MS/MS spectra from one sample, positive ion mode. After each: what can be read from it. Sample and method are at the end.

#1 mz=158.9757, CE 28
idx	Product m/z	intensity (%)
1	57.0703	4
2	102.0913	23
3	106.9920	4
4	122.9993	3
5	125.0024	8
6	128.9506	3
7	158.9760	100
Neutral losses: HCl to 122.9993.

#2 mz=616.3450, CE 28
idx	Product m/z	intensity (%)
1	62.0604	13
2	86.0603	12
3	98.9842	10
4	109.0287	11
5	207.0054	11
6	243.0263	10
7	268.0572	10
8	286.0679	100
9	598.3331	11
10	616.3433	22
Ion C27H55NO12P+, likely [M+H]+ of C27H54NO12P; structure open. Confidence 0.84.
Candidates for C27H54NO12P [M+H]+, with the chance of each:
  CCCCCCCCCCCCCCCC(=O)OCC(O)COC1OC(COP(=O)(O)OCCN)C(O)C(O)C1O (in silico) 0.17
  other 0.83
Fragment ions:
  62.0604: C2H8NO+
  86.0603: C4H8NO+
  98.9842: H4O4P+
  109.0287: C6H5O2+
  207.0054: C6H8O6P+
  243.0263: C6H12O8P+
  268.0572: C8H15NO7P+
  286.0679: C8H17NO8P+
  598.3331: C27H53NO11P+ (H2O lost)
  616.3433: C27H55NO12P+ precursor

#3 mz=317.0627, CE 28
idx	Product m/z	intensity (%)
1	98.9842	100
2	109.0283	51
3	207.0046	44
Tentative composition C9H18O10P+. Confidence 0.79.
Fragment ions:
  98.9842: H4O4P+
  109.0283: C6H5O2+
  207.0046: C6H8O6P+

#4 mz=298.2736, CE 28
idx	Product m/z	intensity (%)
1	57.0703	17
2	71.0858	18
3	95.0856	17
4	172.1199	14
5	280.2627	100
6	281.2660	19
A weak lead: SPB 18:2;O2, C18H35NO2, [M+H]+. Confidence 0.60.
Fragment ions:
  57.0703: C4H9+
  71.0858: C5H11+
  95.0856: C7H11+
  280.2627: C18H34NO+ (H2O lost)

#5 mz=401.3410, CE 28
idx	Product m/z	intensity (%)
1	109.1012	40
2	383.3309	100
Ion formula C27H45O2+; adduct and structure open. Class: Steroids and steroid derivatives. This scan alone may not settle the call. Confidence 0.97.
Candidates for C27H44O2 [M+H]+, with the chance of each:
  25-epoxycholesterol, CC(CCC1OC1(C)C)C1CCC2C3CC=C4CC(O)CCC4(C)C3CCC12C 0.17
  Calcidiol, C=C1CCC(O)CC1=CC=C1CCCC2(C)C1CCC2C(C)CCCC(C)(C)O 0.09
  C=CC1(O)CCC2C(=CCC3C2CCC2(C)C(C(C)CCC(C)(C)O)CCC32)C1 0.07
  CC(CCC1(O)CC1)C1CCC2C3CC=C4CC(C)(O)CCC4(C)C3CCC12C 0.05
  C=C(C)C(O)CCC(C)C1CCC2C3CC=C4CC(O)CCC4(C)C3CCC12C 0.03
  other 0.59
Fragment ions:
  109.1012: C8H13+
  383.3309: C27H43O+ (H2O lost)

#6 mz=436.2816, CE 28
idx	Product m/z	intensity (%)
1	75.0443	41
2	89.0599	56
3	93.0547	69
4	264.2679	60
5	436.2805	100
A weak lead: PE O-16:0, C21H44NO7P, [M+H-H2O]+. This ion alone may not settle the call. Confidence 0.55.
Fragment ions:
  75.0443: C3H7O2+
  93.0547: C3H9O3+
  264.2679: C18H34N+
  436.2805: C21H43NO6P+ precursor

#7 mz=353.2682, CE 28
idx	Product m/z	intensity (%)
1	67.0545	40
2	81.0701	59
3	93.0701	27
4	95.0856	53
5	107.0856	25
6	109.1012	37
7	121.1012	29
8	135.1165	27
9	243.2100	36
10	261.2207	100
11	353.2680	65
A weak lead: MG 18:3, C21H36O4, [M+H]+. Confidence 0.59.
Fragment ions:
  67.0545: C5H7+
  81.0701: C6H9+
  93.0701: C7H9+
  95.0856: C7H11+
  107.0856: C8H11+
  109.1012: C8H13+
  121.1012: C9H13+
  135.1165: C10H15+
  243.2100: C18H27+
  261.2207: C18H29O+ (C3H8O3 lost)
  353.2680: C21H37O4+ precursor

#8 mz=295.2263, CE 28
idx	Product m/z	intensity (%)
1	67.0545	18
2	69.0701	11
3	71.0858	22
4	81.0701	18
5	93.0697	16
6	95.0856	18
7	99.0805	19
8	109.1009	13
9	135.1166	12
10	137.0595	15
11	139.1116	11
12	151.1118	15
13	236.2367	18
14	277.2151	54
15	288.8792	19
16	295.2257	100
Ion C18H31O3+, likely [M+H]+ of C18H30O3; structure open. Class: Fatty Acyls. Confidence 0.89.
Fragment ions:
  67.0545: C5H7+
  69.0701: C5H9+
  71.0858: C5H11+
  81.0701: C6H9+
  93.0697: C7H9+
  95.0856: C7H11+
  99.0805: C6H11O+
  109.1009: C8H13+
  135.1166: C10H15+
  137.0595: C8H9O2+
  139.1116: C9H15O+
  151.1118: C10H15O+
  277.2151: C18H29O2+ (H2O lost)
  295.2257: C18H31O3+ precursor

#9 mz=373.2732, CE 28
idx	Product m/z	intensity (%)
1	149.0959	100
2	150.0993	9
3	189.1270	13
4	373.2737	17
Tentative composition C24H37O3+. Confidence 0.88.
Candidates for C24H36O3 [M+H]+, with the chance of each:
  C=CC(C)(CCC=C(C)C)OCC(=O)c1cc(C(C)C)c(O)c(C(C)C)c1 0.06
  C=C1C(=O)C2(C)CCC3C1(CCC1C(C)(C(=O)OCCC)CCCC13C)C2 0.04
  3-Ethoxyandrosta-3,5-dien-17beta-ol propanoate, CCOC1=CC2=CCC3C(CCC4(C)C(OC(=O)CC)CCC34)C2(C)CC1 0.03
  other 0.87
Fragment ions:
  149.0959: C10H13O+
  189.1270: C13H17O+
  373.2737: C24H37O3+ precursor

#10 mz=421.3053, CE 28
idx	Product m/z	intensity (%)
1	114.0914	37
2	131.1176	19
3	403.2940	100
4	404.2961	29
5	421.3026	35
Tentative composition C24H41N2O4+.

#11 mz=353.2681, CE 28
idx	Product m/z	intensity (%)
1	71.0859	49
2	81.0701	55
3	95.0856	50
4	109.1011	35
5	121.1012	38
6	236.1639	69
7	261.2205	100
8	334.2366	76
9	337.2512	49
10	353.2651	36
Tentative composition C21H37O4+. Confidence 0.62.
Fragment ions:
  71.0859: C5H11+
  81.0701: C6H9+
  95.0856: C7H11+
  109.1011: C8H13+
  121.1012: C9H13+
  261.2205: C18H29O+ (C3H8O3 lost)
  353.2651: C21H37O4+ precursor

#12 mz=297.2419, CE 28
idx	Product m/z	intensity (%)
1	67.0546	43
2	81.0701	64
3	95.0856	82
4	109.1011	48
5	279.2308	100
Ion C18H33O3+, likely [M+H]+ of C18H32O3; structure open. Confidence 0.71.
Fragment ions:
  67.0546: C5H7+
  81.0701: C6H9+
  95.0856: C7H11+
  109.1011: C8H13+
  279.2308: C18H31O2+ (H2O lost)

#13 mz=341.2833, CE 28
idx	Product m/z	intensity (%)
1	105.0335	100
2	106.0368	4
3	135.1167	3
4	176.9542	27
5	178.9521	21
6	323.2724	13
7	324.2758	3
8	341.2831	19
Ion formula C24H37O+; adduct and structure open. Class: Steroids and steroid derivatives. This scan alone may not settle the call. Confidence 0.97.
Fragment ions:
  105.0335: C7H5O+
  323.2724: C24H35+ (H2O lost)
  341.2831: C24H37O+ precursor

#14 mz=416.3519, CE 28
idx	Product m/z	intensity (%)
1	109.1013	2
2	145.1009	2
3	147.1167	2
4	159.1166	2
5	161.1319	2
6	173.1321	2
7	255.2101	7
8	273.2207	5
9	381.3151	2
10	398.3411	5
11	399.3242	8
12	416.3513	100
Ion C27H46NO2+, likely [M+H]+ of C27H45NO2; structure open. Class: Steroids and steroid derivatives. Confidence 0.80.
Candidates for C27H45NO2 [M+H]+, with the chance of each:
  CC1=C(CCC(C)CN)OC2CC3C4CCC5CC(O)CCC5(C)C4CCC3(C)C12 0.41
  Tomatidine, CC1CCC2(NC1)OC1CC3C4CCC5CC(O)CCC5(C)C4CCC3(C)C1C2C 0.09
  Jurubidine, CC1CCC2(OC1)OC1CC3C4CCC5CC(N)CCC5(C)C4CCC3(C)C1C2C 0.05
  other 0.45
Fragment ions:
  109.1013: C8H13+
  145.1009: C11H13+
  147.1167: C11H15+
  159.1166: C12H15+
  161.1319: C12H17+
  173.1321: C13H17+
  255.2101: C19H27+
  273.2207: C19H29O+
  381.3151: C27H41O+ (H2O + NH3 lost)
  398.3411: C27H44NO+ (H2O lost)
  416.3513: C27H46NO2+ precursor

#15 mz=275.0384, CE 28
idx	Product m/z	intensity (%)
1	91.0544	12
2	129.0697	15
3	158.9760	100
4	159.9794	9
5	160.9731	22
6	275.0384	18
Tentative composition C16H13Cl2+. Confidence 0.80.
Fragment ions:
  91.0544: C7H7+
  129.0697: C10H9+
  158.9760: C7H5Cl2+
  275.0384: C16H13Cl2+ precursor

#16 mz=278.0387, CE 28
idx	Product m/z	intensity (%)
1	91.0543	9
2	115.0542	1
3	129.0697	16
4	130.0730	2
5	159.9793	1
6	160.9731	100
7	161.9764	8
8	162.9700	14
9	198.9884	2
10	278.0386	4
Reads as inorganic or metal-containing ion. Confidence 0.80.

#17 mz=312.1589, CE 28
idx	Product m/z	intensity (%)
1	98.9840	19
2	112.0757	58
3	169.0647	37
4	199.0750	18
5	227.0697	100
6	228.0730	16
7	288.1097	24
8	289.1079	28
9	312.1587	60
Tentatively Piperettine, O=C(C=CC=CC=Cc1ccc2c(c1)OCO2)N1CCCCC1 (C19H21NO3, [M+H]+). Class: Benzodioxoles. Confidence 0.70.
Candidates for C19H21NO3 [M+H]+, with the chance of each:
  Piperettine, O=C(C=CC=CC=Cc1ccc2c(c1)OCO2)N1CCCCC1 0.70
  other 0.30
Fragment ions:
  112.0757: C6H10NO+
  169.0647: C12H9O+
  199.0750: C13H11O2+
  227.0697: C14H11O3+ (C5H11N lost)
  312.1587: C19H22NO3+ precursor

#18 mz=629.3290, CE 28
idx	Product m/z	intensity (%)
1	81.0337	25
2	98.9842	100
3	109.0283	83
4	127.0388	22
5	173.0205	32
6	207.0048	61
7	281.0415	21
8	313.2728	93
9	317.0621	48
Tentative formulas, best first: C28H54O13P+ (100% of fragment height); C33H50NaO10+ (100% of fragment height). Top candidate: [M+H]+ of C28H53O13P. Assuming C28H54O13P+: assigned ions: 317.0621 C9H18O10P+, 313.2728 C19H37O3+, 281.0415 C9H14O8P+, 207.0048 C6H8O6P+, 173.0205 C3H10O6P+, 127.0388 C6H7O3+, 109.0283 C6H5O2+, 98.9842 H4O4P+, 81.0337 C5H5O+.

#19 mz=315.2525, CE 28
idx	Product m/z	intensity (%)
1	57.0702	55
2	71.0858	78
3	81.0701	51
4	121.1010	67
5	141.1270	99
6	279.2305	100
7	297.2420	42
Ion C18H35O4+, likely [M+H]+ of C18H34O4; structure open. Confidence 0.87.
Candidates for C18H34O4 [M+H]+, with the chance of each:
  8-hydroxy-8-(3-octyloxiran-2-yl)octanoic acid, CCCCCCCCC1OC1C(O)CCCCCCC(=O)O 0.23
  other 0.77
Fragment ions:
  57.0702: C4H9+
  71.0858: C5H11+
  81.0701: C6H9+
  121.1010: C9H13+
  141.1270: C9H17O+
  297.2420: C18H33O3+ (H2O lost)
